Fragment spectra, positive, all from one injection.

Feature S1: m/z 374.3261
- 75.0434 | 453 <C3H7O2+>
- 81.0714 | 629
- 83.0850 | 351
- 93.0693 | 961 <C7H9+>
- 95.0850 | 980 <C7H11+>
- 107.0861 | 591 <C8H11+>
- 109.0992 | 601
- 112.0258 | 1174
- 121.0978 | 1692
- 123.1170 | 471 <C9H15+>
- 127.1476 | 453 <C9H19+>
- 131.0012 | 471
- 135.1170 | 1737 <C10H15+>
- 136.1196 | 508
- 137.1320 | 416 <C10H17+>
- 149.1291 | 1220
- 153.1271 | 823 <C10H17O+>
- 163.1424 | 444
- 167.1751 | 388
- 209.1859 | 425
- 223.0484 | 730
- 244.1496 | 518
- 247.2426 | 2744
- 248.2434 | 444
- 265.2514 | 10000 <C18H33O+ (loss of C3H11NO3)>
- 266.2560 | 2218
- 273.2495 | 481
- 283.2631 | 952 <C18H35O2+ (loss of C3H9NO2)>
- 321.2093 | 425
- 339.2209 | 1525
- 339.2892 | 6045 <C21H39O3+ (loss of H2O + NH3)>
- 339.9068 | 453
- 340.2899 | 1692
- 357.2330 | 425
- 357.2991 | 5962 <C21H41O4+ (loss of NH3)>
- 358.2964 | 859
-> The ion is C21H44NO4+. This scan alone may not settle the call. tR 9.7 min.

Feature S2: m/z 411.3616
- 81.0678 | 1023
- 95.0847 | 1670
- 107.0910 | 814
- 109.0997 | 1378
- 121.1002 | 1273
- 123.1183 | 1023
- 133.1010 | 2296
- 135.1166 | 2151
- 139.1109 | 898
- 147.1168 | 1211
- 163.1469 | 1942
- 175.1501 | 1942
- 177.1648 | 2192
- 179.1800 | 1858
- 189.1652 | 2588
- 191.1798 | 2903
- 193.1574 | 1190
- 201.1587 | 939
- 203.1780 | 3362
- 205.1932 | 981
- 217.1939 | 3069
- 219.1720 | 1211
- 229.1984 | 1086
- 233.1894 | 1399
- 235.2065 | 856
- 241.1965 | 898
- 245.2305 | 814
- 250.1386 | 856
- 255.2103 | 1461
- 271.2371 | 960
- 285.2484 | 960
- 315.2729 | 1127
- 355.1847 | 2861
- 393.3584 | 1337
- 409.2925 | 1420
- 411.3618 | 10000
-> The ion is C29H47O+. tR 9.7 min.

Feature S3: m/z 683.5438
- 349.2720 | 562 <C22H37O3+>
- 350.2716 | 1028
- 353.2648 | 10000 <C19H38NaO4+>
- 354.2710 | 1564
-> Tentative composition C38H76NaO8+. tR 9.6 min.

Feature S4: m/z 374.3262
- 81.0692 | 907 <C6H9+>
- 83.0848 | 676 <C6H11+>
- 95.0850 | 566 <C7H11+>
- 97.0680 | 378
- 97.1025 | 1107
- 109.1004 | 803 <C8H13+>
- 112.0288 | 975
- 121.1018 | 1442 <C9H13+>
- 123.1170 | 907 <C9H15+>
- 135.1174 | 1567
- 139.1103 | 624
- 143.1434 | 393
- 149.1314 | 923 <C11H17+>
- 151.1487 | 603
- 165.1653 | 482
- 207.1312 | 414
- 223.0480 | 420
- 244.1521 | 692
- 247.2400 | 3276
- 265.2523 | 10000 <C18H33O+ (loss of C3H11NO3)>
- 266.2564 | 1212
- 283.2628 | 1007 <C18H35O2+ (loss of C3H9NO2)>
- 321.2105 | 309
- 339.2216 | 1022
- 339.2863 | 5981
- 340.2994 | 566
- 357.2234 | 650
- 357.2987 | 5557 <C21H41O4+ (loss of NH3)>
- 358.3036 | 1715
-> Tentative composition C21H44NO4+. This scan alone may not settle the call. tR 9.7 min.

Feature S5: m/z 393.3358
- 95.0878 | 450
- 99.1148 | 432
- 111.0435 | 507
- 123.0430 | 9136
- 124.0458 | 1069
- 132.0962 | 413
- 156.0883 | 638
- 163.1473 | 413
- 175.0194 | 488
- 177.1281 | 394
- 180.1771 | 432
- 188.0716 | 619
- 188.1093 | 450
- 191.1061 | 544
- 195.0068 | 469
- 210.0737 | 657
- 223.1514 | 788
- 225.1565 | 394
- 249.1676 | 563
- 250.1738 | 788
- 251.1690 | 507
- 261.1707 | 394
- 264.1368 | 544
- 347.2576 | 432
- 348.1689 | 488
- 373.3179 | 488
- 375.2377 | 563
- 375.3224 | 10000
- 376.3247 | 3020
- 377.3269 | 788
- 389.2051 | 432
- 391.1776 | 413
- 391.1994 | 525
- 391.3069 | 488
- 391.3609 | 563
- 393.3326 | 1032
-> Tentative composition C25H45O3+. This scan alone may not settle the call. tR 9.6 min.

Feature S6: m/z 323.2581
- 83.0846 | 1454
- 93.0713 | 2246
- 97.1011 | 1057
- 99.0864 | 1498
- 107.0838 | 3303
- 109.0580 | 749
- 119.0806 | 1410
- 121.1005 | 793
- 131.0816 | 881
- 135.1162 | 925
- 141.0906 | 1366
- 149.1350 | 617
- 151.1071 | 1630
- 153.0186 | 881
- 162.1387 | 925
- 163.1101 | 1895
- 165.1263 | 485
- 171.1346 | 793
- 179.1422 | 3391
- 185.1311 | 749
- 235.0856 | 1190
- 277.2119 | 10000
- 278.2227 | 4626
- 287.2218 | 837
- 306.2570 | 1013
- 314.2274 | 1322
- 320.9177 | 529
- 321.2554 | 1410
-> Likely formula C20H34O3 ([M+H]+, ion C20H35O3+). tR 9.7 min.

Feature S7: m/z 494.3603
- 75.0421 | 142
- 155.0101 | 576 <C3H8O5P+>
- 229.0456 | 262
- 279.1346 | 98
- 298.1680 | 109
- 322.3468 | 3162 <C22H44N+ (loss of C3H9O6P)>
- 323.3520 | 613
- 340.3592 | 1061
- 341.3623 | 150
- 361.3157 | 131
- 420.3223 | 167 <C22H47NO4P+ (loss of C3H6O2)>
- 421.3187 | 128
- 453.3318 | 404 <C23H50O6P+ (loss of C2H3N)>
- 454.3357 | 142
- 476.3563 | 543
- 478.3670 | 242
- 494.3598 | 10000 <C25H53NO6P+ precursor>
-> Tentative composition C25H53NO6P+. This scan alone may not settle the call. tR 9.6 min.

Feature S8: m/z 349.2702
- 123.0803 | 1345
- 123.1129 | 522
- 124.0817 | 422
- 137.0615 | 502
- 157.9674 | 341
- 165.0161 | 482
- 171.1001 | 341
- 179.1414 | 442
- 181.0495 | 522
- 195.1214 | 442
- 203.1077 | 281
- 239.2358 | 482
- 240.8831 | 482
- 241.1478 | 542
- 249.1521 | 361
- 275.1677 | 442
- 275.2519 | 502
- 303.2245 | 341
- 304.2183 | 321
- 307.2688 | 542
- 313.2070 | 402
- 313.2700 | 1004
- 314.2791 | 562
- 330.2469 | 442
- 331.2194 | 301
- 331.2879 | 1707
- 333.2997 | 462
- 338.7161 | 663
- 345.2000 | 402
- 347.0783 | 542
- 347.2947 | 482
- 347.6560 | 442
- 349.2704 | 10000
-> The ion is C20H38NaO3+. Another ion of the same compound would help confirm this. tR 9.6 min.

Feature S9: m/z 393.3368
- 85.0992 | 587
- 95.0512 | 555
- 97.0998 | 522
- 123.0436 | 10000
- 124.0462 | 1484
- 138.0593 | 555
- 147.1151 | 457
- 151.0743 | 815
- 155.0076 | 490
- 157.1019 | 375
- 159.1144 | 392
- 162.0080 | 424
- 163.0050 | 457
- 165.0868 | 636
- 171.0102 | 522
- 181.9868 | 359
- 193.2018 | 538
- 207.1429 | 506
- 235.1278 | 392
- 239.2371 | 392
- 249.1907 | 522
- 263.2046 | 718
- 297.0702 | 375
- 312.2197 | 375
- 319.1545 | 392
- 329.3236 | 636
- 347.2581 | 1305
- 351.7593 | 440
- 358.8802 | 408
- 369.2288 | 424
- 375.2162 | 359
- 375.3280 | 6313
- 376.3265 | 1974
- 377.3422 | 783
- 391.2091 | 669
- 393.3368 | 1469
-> Tentative composition C25H45O3+. This scan alone may not settle the call. tR 9.6 min.

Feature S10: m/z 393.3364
- 83.0846 | 475 <C6H11+>
- 123.0437 | 10000 <C7H7O2+>
- 124.0476 | 588
- 137.0587 | 709 <C8H9O2+>
- 277.2150 | 371
- 305.2477 | 588 <C20H33O2+ (loss of C5H12O)>
- 347.2595 | 1193
- 375.3241 | 4304 <C25H43O2+ (loss of H2O)>
- 376.3256 | 1225
- 376.7843 | 322
- 391.2692 | 564
- 393.3358 | 4585 <C25H45O3+ precursor>
-> Likely formula C25H44O3 ([M+H]+, ion C25H45O3+). tR 9.6 min.

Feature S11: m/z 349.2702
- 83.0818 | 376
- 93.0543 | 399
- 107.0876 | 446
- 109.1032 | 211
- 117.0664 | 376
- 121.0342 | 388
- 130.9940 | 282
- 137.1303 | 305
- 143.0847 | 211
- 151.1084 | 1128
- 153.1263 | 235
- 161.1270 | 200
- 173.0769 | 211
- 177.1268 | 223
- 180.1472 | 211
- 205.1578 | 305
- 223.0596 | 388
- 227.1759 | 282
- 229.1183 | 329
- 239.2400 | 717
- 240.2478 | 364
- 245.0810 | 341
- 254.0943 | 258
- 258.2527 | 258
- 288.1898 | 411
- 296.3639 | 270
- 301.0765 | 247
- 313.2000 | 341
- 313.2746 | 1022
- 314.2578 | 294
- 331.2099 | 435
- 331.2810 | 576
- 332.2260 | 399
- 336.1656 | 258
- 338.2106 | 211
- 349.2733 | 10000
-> Fragments with one fitting formula: 143.0847 C11H11+, 93.0543 C3H9O3+. tR 9.6 min.

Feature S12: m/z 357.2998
- 81.0727 | 1134
- 83.0837 | 1732
- 85.0471 | 583
- 92.0587 | 457
- 93.0715 | 362
- 95.0845 | 2236 <C7H11+>
- 97.0644 | 457 <C6H9O+>
- 97.1014 | 1622 <C7H13+>
- 107.0854 | 410 <C8H11+>
- 108.0837 | 472
- 109.1005 | 771 <C8H13+>
- 110.1053 | 362
- 121.1001 | 1796 <C9H13+>
- 123.1166 | 1559 <C9H15+>
- 135.1157 | 2410 <C10H15+>
- 137.1336 | 834
- 147.1140 | 472
- 149.1284 | 410
- 151.1523 | 583
- 153.1006 | 472
- 206.1981 | 410
- 211.1079 | 441
- 231.0179 | 378
- 236.8397 | 693
- 245.2008 | 394
- 247.2429 | 3906
- 248.2457 | 898
- 265.2525 | 10000 <C18H33O+ (loss of C3H8O3)>
- 266.2538 | 3323
- 273.2054 | 410 <C15H29O4+ (loss of C6H12)>
- 283.2539 | 866
- 310.3133 | 898
- 339.2881 | 6064 <C21H39O3+ (loss of H2O)>
- 340.2872 | 1638
- 341.2957 | 693
- 357.2981 | 4866 <C21H41O4+ precursor>
-> Tentatively the lipid MG 18:1 (C21H40O4, [M+H]+). This scan alone may not settle the call. tR 9.7 min.

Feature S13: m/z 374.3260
- 81.0700 | 1172 <C6H9+>
- 93.0204 | 546
- 93.0712 | 642
- 95.0872 | 1316
- 107.0873 | 514
- 109.1005 | 770 <C8H13+>
- 111.0778 | 562
- 111.1157 | 1220 <C8H15+>
- 112.0224 | 1027
- 121.0984 | 1733
- 123.1180 | 1316
- 126.1405 | 706
- 131.0019 | 851
- 135.1180 | 1653
- 149.1315 | 530 <C11H17+>
- 153.1261 | 803 <C10H17O+>
- 159.0327 | 658
- 195.0804 | 514
- 223.0478 | 1300
- 227.2018 | 594
- 244.1496 | 1091
- 247.2392 | 3740
- 248.2428 | 739
- 265.2523 | 10000 <C18H33O+ (loss of C3H11NO3)>
- 266.2590 | 2039
- 283.2637 | 1204
- 307.2896 | 498
- 311.2832 | 562
- 312.0090 | 674
- 339.2249 | 2039
- 339.2882 | 8232 <C21H39O3+ (loss of H2O + NH3)>
- 340.2222 | 642
- 340.2898 | 2279
- 348.2086 | 546
- 357.3001 | 9150 <C21H41O4+ (loss of NH3)>
- 358.2984 | 2135
-> Tentative composition C21H44NO4+. This scan alone may not settle the call. tR 9.7 min.

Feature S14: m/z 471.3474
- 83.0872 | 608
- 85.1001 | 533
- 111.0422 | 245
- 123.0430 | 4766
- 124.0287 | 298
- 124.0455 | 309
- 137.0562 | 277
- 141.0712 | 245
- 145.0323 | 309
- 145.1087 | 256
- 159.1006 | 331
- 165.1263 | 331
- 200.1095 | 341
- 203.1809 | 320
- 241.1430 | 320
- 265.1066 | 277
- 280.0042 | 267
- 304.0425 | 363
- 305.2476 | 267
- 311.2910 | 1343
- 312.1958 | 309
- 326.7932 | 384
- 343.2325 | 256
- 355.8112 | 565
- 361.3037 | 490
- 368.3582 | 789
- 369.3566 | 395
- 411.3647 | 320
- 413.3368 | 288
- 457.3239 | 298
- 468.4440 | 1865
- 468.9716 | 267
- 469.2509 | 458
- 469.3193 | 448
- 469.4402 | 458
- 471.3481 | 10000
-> Tentative composition C30H47O4+. This scan alone may not settle the call. tR 9.5 min.

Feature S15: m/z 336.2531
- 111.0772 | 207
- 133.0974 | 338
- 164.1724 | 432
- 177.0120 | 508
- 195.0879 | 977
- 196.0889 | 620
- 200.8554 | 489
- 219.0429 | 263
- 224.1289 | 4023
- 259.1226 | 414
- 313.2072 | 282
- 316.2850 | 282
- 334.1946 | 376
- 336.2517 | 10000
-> The ion is C20H34NO3+. tR 9.6 min.

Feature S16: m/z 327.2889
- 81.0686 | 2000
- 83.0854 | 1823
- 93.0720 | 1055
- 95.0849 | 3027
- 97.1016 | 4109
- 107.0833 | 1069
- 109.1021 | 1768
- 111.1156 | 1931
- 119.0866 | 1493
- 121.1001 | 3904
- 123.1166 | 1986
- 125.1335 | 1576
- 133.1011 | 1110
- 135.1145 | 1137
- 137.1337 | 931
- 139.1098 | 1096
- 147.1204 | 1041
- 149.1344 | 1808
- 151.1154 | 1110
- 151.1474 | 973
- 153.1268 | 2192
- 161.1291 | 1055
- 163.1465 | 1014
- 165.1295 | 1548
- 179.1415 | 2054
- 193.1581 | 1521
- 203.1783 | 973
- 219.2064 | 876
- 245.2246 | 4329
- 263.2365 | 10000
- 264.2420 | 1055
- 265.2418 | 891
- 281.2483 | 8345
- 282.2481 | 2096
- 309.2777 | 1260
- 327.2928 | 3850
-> The ion is C20H39O3+. tR 9.6 min.

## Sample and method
Source: Mus musculus
Instrument: maXis
Project: CalTech murine model autism study
Keywords: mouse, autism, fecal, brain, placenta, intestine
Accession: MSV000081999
